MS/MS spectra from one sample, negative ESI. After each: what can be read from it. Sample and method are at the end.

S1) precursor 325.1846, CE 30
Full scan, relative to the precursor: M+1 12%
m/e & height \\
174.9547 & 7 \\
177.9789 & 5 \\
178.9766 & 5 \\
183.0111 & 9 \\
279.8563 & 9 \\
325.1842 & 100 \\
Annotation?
Composition C18H29O3S-; not identified further. A better scan would help confirm this. RT 17.7 min.

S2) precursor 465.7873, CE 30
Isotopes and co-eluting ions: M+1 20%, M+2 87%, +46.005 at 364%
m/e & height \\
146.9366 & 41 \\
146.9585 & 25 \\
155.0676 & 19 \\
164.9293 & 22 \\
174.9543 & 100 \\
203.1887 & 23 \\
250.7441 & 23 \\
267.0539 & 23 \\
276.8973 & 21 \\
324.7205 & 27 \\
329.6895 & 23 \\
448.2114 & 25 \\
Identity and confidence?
Reads as inorganic or metal-containing ion. RT 16.8 min.

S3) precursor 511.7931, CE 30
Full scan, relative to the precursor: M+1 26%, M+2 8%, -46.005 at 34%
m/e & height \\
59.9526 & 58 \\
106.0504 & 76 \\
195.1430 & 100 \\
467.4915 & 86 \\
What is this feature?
Reads as inorganic or metal-containing ion. A better scan would help confirm this. RT 16.4 min.

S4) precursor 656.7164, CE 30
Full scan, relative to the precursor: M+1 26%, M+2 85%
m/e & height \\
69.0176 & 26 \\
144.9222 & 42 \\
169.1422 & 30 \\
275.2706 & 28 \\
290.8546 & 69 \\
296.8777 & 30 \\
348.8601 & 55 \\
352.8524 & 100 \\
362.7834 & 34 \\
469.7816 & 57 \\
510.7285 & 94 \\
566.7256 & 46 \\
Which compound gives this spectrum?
Reads as inorganic or metal-containing ion. RT 17.0 min.

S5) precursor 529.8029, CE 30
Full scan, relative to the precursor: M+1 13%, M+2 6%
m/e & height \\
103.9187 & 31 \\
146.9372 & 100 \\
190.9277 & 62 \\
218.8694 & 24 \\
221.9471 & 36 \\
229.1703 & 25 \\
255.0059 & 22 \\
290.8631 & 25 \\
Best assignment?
Reads as inorganic or metal-containing ion. RT 16.8 min.

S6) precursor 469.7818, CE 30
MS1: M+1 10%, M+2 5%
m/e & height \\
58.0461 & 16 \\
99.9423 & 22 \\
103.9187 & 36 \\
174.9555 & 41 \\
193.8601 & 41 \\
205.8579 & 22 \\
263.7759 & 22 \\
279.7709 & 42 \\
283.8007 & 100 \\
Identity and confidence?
Reads as inorganic or metal-containing ion. RT 15.6 min.

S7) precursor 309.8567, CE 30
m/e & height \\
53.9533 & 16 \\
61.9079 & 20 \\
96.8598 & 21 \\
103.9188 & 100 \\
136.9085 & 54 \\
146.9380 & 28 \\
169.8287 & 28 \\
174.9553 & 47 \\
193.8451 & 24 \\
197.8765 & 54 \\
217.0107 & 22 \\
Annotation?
Reads as inorganic or metal-containing ion. RT 15.5 min.

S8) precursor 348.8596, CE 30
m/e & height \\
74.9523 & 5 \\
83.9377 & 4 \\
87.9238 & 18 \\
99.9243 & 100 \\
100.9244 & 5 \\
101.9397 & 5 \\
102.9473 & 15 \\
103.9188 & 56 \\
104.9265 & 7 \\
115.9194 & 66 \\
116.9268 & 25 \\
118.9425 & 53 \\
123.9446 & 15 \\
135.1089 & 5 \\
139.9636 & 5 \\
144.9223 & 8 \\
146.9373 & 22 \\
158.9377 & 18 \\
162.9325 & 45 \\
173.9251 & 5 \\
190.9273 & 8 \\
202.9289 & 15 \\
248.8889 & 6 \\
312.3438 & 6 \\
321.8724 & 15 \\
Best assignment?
Reads as inorganic or metal-containing ion. RT 16.8 min.

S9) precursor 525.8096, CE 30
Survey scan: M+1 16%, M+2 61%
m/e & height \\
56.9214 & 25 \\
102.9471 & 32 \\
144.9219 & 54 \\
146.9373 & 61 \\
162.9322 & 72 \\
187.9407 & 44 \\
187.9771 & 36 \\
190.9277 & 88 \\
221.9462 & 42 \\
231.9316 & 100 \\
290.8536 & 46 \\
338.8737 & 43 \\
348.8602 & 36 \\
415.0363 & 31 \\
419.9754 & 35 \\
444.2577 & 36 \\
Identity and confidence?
Reads as inorganic or metal-containing ion. RT 17.0 min.

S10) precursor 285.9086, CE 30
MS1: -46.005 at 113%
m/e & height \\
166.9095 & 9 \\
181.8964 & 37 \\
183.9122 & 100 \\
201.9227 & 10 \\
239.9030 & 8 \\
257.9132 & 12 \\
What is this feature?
Reads as inorganic or metal-containing ion. RT 15.6 min.

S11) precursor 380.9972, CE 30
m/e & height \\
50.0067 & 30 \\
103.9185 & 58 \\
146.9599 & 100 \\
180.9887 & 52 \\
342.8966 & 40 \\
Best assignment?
Reads as inorganic or metal-containing ion. RT 16.1 min.

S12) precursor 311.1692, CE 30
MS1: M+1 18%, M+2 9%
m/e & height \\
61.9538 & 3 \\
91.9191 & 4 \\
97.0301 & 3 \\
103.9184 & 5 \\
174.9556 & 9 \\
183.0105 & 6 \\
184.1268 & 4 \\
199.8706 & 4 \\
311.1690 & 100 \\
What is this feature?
Best ion formula, uncertain: C17H27O3S-. A better scan would help confirm this. RT 16.2 min.

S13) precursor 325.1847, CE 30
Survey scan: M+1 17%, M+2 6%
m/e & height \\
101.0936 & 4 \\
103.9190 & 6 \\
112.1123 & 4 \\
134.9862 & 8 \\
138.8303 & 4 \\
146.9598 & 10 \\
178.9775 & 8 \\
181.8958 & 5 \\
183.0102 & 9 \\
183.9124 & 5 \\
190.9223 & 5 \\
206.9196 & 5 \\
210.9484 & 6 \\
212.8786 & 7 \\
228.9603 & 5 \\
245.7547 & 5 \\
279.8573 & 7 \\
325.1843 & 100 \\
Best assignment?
Best ion formula, uncertain: C18H29O3S-. The call may need more than this one scan. RT 16.9 min.

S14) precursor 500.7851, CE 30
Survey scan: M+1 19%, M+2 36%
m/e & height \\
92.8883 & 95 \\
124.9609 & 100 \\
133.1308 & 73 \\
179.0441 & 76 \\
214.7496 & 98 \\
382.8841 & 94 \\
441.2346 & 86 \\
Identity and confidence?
Reads as inorganic or metal-containing ion. A better scan would help confirm this. RT 16.5 min.

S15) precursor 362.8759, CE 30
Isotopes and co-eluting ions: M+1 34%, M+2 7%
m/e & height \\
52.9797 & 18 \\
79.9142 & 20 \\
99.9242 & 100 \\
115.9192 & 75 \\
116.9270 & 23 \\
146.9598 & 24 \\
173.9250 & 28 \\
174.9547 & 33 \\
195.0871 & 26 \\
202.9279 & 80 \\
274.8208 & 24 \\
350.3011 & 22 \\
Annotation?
Reads as inorganic or metal-containing ion. RT 16.4 min.

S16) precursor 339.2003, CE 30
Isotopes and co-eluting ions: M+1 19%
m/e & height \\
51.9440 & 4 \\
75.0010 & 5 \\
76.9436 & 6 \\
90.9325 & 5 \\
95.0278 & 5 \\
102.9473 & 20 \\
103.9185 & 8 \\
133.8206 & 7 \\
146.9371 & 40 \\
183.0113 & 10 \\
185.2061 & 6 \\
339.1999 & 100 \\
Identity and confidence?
Best ion formula, uncertain: C19H31O3S-. RT 15.9 min.

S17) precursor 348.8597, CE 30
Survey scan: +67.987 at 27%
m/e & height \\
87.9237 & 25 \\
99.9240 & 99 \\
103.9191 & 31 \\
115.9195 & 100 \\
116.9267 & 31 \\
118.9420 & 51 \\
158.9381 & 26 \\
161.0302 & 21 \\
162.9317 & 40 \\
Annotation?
Reads as inorganic or metal-containing ion. RT 15.6 min.

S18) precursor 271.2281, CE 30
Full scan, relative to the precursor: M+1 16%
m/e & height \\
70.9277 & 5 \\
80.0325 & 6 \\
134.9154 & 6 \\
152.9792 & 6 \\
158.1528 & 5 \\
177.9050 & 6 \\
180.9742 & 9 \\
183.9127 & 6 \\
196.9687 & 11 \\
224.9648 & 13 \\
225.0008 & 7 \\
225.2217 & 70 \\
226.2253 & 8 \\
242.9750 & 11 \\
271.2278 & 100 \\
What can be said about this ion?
Best ion formula, uncertain: C16H31O3-. RT 16.4 min.

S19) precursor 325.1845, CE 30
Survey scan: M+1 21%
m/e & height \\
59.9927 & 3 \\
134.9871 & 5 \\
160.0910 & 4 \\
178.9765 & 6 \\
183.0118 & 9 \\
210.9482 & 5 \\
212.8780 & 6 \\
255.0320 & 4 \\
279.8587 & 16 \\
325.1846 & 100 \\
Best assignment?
Likely formula C18H30O3S ([M-H]-, ion C18H29O3S-). RT 16.3 min.

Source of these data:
Species named by the depositors: Reticulitermes speratus
Mass spectrometer: Q Exactive
Sample metadata: tissue: Queen food; isolate: QF_MT552; organism: Reticulitermes speratus
Repository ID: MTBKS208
